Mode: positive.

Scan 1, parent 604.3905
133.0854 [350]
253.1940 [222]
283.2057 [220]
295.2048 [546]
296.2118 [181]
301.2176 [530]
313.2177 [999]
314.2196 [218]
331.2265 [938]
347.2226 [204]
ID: No annotation. tR 4.0 min.

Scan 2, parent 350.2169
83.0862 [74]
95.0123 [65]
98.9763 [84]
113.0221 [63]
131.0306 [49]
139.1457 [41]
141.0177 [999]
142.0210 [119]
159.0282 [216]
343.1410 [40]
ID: By mass alone: 113.0221 C5H5O3+, 95.0123 C5H3O2+. tR 4.4 min.

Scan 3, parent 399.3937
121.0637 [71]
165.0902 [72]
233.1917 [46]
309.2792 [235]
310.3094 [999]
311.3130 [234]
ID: Tentatively CCCCCCCCCCCCCCCCC(=O)NCCC[N+](C)(C)CCO or a related isomer (C24H51N2O2, [M]+). Estimated probability 0.51. tR 7.2 min.
Candidates, with the chance of each: 2-hydroxyethyl-dimethyl-[2-(octadecanoylamino)ethyl]azanium, CCCCCCCCCCCCCCCCCC(=O)NCC[N+](C)(C)CCO as [M]+ (12%); CCCCCCCCCCCCCCCCC(=O)NCCC[N+](C)(C)CCO as [M]+ (11%); N-[2-[ethyl(2-hydroxyethyl)amino]ethyl]octadecanamide, CCCCCCCCCCCCCCCCCC(=O)NCCN(CC)CCO as [M+H]+ (3%); other (74%)
Annotated peaks: 310.3094 C20H40NO+; 121.0637 C8H9O+

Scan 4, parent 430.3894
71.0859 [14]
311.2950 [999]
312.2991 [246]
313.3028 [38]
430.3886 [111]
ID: Tentatively bis(2-hydroxyethyl)-methyl-(2-octadecanoyloxyethyl)azanium, CCCCCCCCCCCCCCCCCC(=O)OCC[N+](C)(CCO)CCO or a related isomer (C25H52NO4, [M]+). Estimated probability 0.62. tR 7.5 min.
Candidates, with the chance of each: bis(2-hydroxyethyl)-methyl-(2-octadecanoyloxyethyl)azanium, CCCCCCCCCCCCCCCCCC(=O)OCC[N+](C)(CCO)CCO as [M]+ (62%); 2-(2-prop-2-enoxyethoxy)ethyl octadecanoate, C=CCOCCOCCOC(=O)CCCCCCCCCCCCCCCCC as [M+NH4]+ (4%); 2-[2-[2-(methylamino)ethoxy]ethoxy]ethyl octadecanoate, CCCCCCCCCCCCCCCCCC(=O)OCCOCCOCCNC as [M+H]+ (3%); other (31%)
Annotated peaks: 430.3886 C25H52NO4+ precursor; 311.2950 C20H39O2+

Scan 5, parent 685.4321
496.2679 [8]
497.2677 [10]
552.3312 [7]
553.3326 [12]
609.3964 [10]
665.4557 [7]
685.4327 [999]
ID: Ion formula probably C42H63NaO4P+. Another ion of the same compound would help confirm this. tR 10.9 min.

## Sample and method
Species: Homo sapiens
Instrument: maXis
Material: urine
Treatment: shipping simulation
Study: Urine Storage Study 5.16.22
